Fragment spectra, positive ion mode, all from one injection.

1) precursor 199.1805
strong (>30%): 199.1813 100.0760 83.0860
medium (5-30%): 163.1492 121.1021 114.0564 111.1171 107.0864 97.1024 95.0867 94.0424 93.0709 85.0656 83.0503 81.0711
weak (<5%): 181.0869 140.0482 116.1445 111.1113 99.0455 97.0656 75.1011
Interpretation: Ion formula probably C11H23N2O+. This spectrum alone may not be enough to confirm it. Confidence 0.75. Retention 0.5 min.
Ranked candidates for C11H22N2O [M+H]+: Cycluron, CN(C)C(=O)NC1CCCCCCC1 (16%) | not listed (84%)
Peak formulas, by exact mass: 199.1813 precursor | 121.1021 C9H13+ loss of C2H10N2O | 116.1445 C7H18N+ loss of C4H5NO | 111.1171 C8H15+ loss of C3H8N2O | 107.0864 C8H11+ loss of C3H12N2O | 100.0760 C5H10NO+ loss of C6H13N | 97.0656 C6H9O+ | 95.0867 C7H11+ | 94.0424 C6H6O+• | 93.0709 C7H9+ | 85.0656 C5H9O+ | 83.0860 C6H11+ | 83.0503 C5H7O+

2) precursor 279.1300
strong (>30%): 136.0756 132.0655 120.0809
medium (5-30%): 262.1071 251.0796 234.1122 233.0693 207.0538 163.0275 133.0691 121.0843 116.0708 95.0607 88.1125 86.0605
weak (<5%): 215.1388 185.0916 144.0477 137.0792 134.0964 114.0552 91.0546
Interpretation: Tentative formulas, best first: C9H19N4O6+ 0.81. Top candidate: [M+H]+ of C9H18N4O6. Under C9H19N4O6+: assigned ions: 136.0756 C8H10NO+, 132.0655 C5H10NO3+, 120.0809 C8H10N+, 116.0708 C5H10NO2+, 95.0607 C5H7N2+, 88.1125 C5H14N+, 86.0605 C4H8NO+. Retention 0.5 min.

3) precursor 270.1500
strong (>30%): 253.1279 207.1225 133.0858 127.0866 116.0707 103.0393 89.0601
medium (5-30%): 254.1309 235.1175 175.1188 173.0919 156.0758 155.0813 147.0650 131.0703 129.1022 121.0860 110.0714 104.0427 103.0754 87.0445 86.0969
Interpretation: Ion formula probably C17H20NO2+. This spectrum alone may not be enough to confirm it. Much of the strong signal is not assigned to this ion. Retention 0.6 min.

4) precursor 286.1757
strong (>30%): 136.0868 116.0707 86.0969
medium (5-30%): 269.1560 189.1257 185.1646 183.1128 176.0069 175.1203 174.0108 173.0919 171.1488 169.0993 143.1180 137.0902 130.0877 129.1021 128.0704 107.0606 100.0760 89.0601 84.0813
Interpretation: Tentative formulas, best first: C13H24N3O4+ 0.22. By mass alone: 173.0919 C7H13N2O3+, 136.0868 C7H10N3+, 116.0707 C5H10NO2+, 107.0606 C6H7N2+, 89.0601 C4H9O2+, 86.0969 C5H12N+, 84.0813 C5H10N+. Often a marker: 86.0969 (leucine or isoleucine immonium); isomers are possible. Retention 0.6 min.

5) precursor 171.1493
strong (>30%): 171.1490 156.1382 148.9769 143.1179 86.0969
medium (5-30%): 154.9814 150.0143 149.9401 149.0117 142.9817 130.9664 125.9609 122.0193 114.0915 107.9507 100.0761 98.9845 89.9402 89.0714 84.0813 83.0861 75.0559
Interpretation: C9H19N2O+; most likely C9H18N2O as [M+H]+. No structure assigned. Confidence 0.71. Retention 0.7 min.
Peak formulas, by exact mass: 171.1490 precursor | 143.1179 C7H15N2O+ loss of C2H4 | 114.0915 C6H12NO+ loss of C3H7N | 100.0761 C5H10NO+ loss of C4H9N | 89.0714 C3H9N2O+ loss of C6H10 | 86.0969 C5H12N+ loss of C4H7NO | 84.0813 C5H10N+ loss of C4H9NO | 83.0861 C6H11+ loss of C3H8N2O | 75.0559 C2H7N2O+ loss of C7H12

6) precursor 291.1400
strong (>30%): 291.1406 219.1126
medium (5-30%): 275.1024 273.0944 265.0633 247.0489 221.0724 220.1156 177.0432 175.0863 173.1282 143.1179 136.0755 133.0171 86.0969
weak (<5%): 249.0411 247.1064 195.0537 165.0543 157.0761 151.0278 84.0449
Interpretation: By mass alone: 86.0969 C5H12N+, 84.0449 C4H6NO+. Often a marker: 86.0969 (leucine or isoleucine immonium); isomers are possible. Retention 0.7 min.

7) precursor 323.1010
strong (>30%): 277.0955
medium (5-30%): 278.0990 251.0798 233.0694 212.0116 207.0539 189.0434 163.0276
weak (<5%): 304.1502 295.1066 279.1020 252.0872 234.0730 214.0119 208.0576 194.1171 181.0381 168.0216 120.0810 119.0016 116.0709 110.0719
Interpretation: Likely metal adduct ion. Confidence 0.51. Retention 0.7 min.

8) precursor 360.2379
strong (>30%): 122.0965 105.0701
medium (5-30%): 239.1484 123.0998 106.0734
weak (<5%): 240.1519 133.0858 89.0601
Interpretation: Ion formula probably C18H34NO6+. Confidence 0.78. Retention 0.7 min.
Peak formulas, by exact mass: 239.1484 C10H23O6+ | 105.0701 C8H9+ | 89.0601 C4H9O2+

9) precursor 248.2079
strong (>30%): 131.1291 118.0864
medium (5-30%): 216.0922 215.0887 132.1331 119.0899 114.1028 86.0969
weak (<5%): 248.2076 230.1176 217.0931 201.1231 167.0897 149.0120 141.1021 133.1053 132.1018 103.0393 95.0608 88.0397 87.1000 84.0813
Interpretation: Tentative formulas, best first: C10H26N5O2+ 0.27. By mass alone: 131.1291 C5H15N4+. Retention 0.7 min.

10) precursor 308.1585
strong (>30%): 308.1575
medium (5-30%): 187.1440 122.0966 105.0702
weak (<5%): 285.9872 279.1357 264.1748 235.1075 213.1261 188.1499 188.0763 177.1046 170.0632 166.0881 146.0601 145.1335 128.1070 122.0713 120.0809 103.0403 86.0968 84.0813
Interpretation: By mass alone: 122.0966 C8H12N+, 122.0713 C6H8N3+, 120.0809 C8H10N+, 105.0702 C8H9+, 86.0968 C5H12N+, 84.0813 C5H10N+. Often a marker: 120.0809 (phenylalanine immonium), 86.0968 (leucine or isoleucine immonium), 84.0813 (lysine or pipecolate immonium); isomers are possible. Retention 0.7 min.

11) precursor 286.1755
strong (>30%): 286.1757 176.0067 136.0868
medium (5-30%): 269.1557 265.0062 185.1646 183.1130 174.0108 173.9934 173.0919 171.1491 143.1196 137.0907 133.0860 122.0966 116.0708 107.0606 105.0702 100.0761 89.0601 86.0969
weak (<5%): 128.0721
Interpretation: By mass alone: 173.0919 C7H13N2O3+, 136.0868 C7H10N3+, 122.0966 C8H12N+, 116.0708 C5H10NO2+, 107.0606 C6H7N2+, 105.0702 C8H9+, 100.0761 C5H10NO+, 89.0601 C4H9O2+, 86.0969 C5H12N+. Often a marker: 89.0601 (polyethylene glycol unit), 86.0969 (leucine or isoleucine immonium); isomers are possible. Retention 0.7 min.

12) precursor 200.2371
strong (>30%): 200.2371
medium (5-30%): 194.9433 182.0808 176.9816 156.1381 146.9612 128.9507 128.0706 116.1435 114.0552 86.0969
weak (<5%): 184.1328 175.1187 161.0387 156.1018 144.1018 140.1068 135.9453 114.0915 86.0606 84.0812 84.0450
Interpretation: Likely inorganic or metal-containing ion. A better scan would help confirm this. Confidence 0.78. Retention 0.7 min.

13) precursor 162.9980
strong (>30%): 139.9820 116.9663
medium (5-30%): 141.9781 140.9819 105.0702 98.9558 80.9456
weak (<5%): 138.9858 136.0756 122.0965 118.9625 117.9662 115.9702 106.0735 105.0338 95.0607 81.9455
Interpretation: Likely inorganic or metal-containing ion. Confidence 0.80. Retention 0.7 min.

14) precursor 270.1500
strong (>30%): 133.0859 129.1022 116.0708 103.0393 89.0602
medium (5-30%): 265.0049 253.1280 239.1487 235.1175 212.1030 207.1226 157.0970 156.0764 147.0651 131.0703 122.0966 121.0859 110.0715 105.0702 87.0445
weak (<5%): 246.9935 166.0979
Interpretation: Ion formula probably C17H20NO2+. This spectrum alone may not be enough to confirm it. Much of the strong signal is not assigned to this ion. Retention 0.7 min.

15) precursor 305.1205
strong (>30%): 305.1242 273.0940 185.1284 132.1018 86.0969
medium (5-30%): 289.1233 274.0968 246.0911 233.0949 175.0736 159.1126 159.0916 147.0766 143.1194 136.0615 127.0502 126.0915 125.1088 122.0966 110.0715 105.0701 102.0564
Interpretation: Losses from the precursor: CH4O to 273.0940. By mass alone: 147.0766 C5H11N2O3+, 127.0502 C5H7N2O2+, 122.0966 C8H12N+, 105.0701 C8H9+, 86.0969 C5H12N+. Often a marker: 86.0969 (leucine or isoleucine immonium); isomers are possible. Retention 0.7 min.

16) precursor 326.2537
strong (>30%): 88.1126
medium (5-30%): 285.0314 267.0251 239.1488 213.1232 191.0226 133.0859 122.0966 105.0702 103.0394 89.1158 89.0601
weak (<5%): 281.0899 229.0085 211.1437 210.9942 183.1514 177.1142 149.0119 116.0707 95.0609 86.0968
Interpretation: Ion formula probably C15H36NO6+. This spectrum alone may not be enough to confirm it. Confidence 0.63. Retention 0.8 min.
Peak formulas, by exact mass: 239.1488 C10H23O6+ loss of C5H13N | 105.0702 C8H9+ | 103.0394 C4H7O3+ | 89.0601 C4H9O2+

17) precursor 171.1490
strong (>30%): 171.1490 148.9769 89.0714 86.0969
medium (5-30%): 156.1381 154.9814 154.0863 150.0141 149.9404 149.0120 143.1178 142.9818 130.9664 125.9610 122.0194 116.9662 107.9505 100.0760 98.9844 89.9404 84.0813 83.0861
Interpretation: Ion formula probably C9H19N2O+. Retention 0.8 min.

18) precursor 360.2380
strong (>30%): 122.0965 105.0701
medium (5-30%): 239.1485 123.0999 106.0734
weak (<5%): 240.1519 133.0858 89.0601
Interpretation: Ion formula probably C18H34NO6+. Confidence 0.78. Retention 0.8 min.
Peak formulas, by exact mass: 239.1485 C10H23O6+ | 105.0701 C8H9+

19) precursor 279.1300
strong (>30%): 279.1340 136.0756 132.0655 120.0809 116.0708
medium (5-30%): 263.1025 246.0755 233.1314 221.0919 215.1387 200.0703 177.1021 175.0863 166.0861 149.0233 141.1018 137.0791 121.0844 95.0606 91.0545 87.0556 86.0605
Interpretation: By mass alone: 132.0655 C5H10NO3+, 120.0809 C8H10N+, 116.0708 C5H10NO2+, 95.0606 C5H7N2+, 91.0545 C7H7+, 87.0556 C3H7N2O+, 86.0605 C4H8NO+. Often a marker: 120.0809 (phenylalanine immonium); isomers are possible. Retention 0.8 min.

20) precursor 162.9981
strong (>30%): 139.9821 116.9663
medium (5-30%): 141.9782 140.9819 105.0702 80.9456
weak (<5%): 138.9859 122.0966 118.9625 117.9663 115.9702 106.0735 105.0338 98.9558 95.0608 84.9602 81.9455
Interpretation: Likely inorganic or metal-containing ion. Confidence 0.80. Retention 0.8 min.

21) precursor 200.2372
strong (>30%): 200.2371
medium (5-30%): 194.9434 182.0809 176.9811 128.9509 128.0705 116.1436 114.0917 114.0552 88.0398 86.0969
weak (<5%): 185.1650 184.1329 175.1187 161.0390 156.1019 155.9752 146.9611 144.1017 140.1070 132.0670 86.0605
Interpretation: Likely inorganic or metal-containing ion. A better scan would help confirm this. Confidence 0.78. Retention 0.8 min.

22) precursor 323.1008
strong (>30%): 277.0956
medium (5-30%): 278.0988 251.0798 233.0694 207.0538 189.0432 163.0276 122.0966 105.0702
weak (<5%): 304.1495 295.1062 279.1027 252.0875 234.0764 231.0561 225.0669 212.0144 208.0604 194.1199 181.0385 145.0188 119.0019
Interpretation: Likely metal adduct ion. Confidence 0.51. Retention 0.9 min.

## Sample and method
Organism or sample type: Homo sapiens
Mass spectrometer: Q Exactive
Preparation in this study: Dry skin swabs extracted and analysed by LC-MS on a Q Exactive; injection and extraction blanks included.
Time: 10 days since placement
Material: skin swab, left hip (dry swab)
Clinical group: post rupture
Title: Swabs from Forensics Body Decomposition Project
Keywords: Corpse, Swab, Decomposition
Accession: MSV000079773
